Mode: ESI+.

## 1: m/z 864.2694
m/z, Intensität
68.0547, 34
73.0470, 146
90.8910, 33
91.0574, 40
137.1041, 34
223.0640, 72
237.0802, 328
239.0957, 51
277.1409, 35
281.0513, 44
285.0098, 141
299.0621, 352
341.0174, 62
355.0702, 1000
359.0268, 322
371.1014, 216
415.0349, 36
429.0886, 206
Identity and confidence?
Reads as siloxane background ion.

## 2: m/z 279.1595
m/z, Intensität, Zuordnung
57.0703, 54, C4H9+
71.0858, 10, 
149.0235, 1000, C8H5O3+
167.0340, 31, 
180.9041, 33, 
191.0709, 20, 
Which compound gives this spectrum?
[M+H]+ of C16H22O4; best candidate, uncertain: MEHP, CCCCC(CC)COC(=O)c1ccccc1C(=O)O.
Ranked candidates for C16H22O4 [M+H]+: MEHP, CCCCC(CC)COC(=O)c1ccccc1C(=O)O, p=0.66; Octyl hydrogen phthalate, CCCCCCCCOC(=O)c1ccccc1C(=O)O, p=0.04; not listed, p=0.30

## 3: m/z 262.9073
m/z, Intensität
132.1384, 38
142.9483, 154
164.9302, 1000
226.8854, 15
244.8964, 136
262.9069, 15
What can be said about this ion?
Reads as inorganic or metal-containing ion.

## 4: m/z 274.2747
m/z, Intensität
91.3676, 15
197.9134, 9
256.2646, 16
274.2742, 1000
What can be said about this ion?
Composition C16H36NO2+; not identified further. A better scan would help confirm this.

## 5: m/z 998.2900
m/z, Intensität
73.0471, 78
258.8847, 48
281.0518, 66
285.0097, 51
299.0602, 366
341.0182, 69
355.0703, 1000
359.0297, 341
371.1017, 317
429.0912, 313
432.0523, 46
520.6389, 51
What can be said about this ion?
Reads as siloxane background ion.

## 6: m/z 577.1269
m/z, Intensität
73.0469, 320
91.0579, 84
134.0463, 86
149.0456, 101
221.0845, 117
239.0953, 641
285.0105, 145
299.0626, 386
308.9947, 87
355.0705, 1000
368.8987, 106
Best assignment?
Reads as siloxane background ion.

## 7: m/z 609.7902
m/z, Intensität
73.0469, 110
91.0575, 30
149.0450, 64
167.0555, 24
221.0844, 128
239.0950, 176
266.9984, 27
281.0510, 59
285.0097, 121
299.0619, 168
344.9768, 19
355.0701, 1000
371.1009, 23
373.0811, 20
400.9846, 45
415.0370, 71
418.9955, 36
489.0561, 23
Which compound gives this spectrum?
Reads as siloxane background ion.

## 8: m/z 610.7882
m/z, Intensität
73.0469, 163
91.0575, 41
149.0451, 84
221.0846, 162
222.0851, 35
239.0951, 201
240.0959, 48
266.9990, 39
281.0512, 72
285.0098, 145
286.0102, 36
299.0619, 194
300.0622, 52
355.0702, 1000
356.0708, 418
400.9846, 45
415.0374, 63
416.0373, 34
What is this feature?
Reads as siloxane background ion.

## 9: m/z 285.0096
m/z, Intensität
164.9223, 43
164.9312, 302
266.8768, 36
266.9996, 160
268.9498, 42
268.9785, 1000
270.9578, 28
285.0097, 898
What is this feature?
Reads as inorganic or metal-containing ion.

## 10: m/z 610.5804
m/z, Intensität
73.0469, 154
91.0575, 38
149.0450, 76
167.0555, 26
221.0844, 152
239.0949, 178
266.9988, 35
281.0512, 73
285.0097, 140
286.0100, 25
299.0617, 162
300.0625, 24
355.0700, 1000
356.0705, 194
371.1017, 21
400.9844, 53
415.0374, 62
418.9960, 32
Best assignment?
Reads as siloxane background ion.

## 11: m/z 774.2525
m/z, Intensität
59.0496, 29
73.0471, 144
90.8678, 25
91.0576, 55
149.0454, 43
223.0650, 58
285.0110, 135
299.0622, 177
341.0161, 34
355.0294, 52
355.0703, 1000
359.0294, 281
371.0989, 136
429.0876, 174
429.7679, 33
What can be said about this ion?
Reads as siloxane background ion.

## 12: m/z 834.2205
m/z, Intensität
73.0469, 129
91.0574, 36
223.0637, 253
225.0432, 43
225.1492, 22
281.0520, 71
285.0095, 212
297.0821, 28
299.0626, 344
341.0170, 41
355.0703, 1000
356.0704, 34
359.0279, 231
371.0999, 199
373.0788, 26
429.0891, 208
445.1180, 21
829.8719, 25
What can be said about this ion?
Reads as siloxane background ion.

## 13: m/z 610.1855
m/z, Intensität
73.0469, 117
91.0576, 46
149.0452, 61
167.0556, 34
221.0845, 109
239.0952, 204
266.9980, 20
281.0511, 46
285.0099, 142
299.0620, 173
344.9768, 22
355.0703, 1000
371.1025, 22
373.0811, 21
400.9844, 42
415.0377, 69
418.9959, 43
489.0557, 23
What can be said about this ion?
Reads as siloxane background ion.

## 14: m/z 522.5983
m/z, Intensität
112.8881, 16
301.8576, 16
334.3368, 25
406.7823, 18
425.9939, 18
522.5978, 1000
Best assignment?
Tentative composition C36H76N+.

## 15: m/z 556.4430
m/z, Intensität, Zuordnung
73.0333, 71, 
89.0598, 770, C4H9O2+
119.1026, 89, 
133.0860, 1000, C6H13O3+
177.1122, 502, C8H17O4+
299.9206, 99, 
358.2785, 105, 
371.2307, 758, 
Best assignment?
[M+NH4]+ of C28H58O9; probably Octaethylene glycol monododecyl ether, CCCCCCCCCCCCOCCOCCOCCOCCOCCOCCOCCOCCO or a near isomer. Likely class: Organooxygen compounds.
Ranked candidates for C28H58O9 [M+NH4]+: Octaethylene glycol monododecyl ether, CCCCCCCCCCCCOCCOCCOCCOCCOCCOCCOCCOCCO, p=0.75; not listed, p=0.25

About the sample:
Sample origin: Homo sapiens
Instrument: Thermo Q Exactive Orbitrap
Study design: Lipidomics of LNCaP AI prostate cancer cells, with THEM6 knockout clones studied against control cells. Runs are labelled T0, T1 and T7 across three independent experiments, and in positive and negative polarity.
Sample: material: LNCaP AI cells; method: positive polarity, reversed-phase C18; extract: butanol-methanol (1:1); chromatography: Reversed phase; Acquity CSH C18 (100 x 2.1mm, 1.7um)
Data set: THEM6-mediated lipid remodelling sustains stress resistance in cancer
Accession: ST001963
